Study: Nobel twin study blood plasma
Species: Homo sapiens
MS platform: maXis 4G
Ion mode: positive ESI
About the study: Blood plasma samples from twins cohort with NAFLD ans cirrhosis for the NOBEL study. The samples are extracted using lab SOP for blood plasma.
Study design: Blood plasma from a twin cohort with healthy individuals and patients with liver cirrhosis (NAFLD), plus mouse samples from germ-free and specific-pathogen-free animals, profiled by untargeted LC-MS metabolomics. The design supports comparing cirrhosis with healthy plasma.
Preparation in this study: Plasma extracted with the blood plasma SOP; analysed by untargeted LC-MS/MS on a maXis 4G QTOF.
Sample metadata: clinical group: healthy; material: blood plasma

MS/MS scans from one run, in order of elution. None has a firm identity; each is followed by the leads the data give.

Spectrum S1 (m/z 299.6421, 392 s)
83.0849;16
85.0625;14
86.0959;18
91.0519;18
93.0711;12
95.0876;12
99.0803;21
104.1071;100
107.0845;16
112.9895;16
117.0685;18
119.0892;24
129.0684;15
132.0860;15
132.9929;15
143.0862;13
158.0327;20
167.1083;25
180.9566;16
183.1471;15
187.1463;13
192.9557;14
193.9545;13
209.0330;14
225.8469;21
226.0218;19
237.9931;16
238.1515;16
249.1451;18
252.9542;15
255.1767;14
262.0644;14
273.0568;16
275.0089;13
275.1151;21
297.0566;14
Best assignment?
Low-mass fragments fit 99.0803 C6H11O+, 86.0959 C5H12N+. No confident formula. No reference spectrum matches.

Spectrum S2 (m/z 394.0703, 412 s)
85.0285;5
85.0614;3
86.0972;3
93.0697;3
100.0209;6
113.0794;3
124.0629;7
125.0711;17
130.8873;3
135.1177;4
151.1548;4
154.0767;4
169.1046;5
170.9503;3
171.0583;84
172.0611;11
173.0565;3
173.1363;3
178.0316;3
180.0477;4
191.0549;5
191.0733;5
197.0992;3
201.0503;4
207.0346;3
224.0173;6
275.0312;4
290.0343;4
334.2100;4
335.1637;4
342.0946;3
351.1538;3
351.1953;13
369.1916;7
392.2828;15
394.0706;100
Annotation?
Low-mass fragments fit 125.0711 C6H9N2O+, 85.0285 C4H5O2+. No confident formula. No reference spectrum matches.

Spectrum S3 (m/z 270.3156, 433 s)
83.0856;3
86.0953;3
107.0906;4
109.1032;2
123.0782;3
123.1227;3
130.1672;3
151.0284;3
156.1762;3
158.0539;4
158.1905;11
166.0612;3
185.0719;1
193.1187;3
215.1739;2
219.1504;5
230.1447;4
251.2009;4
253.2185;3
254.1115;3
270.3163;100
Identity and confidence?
Best ion formula, uncertain: C18H40N+.
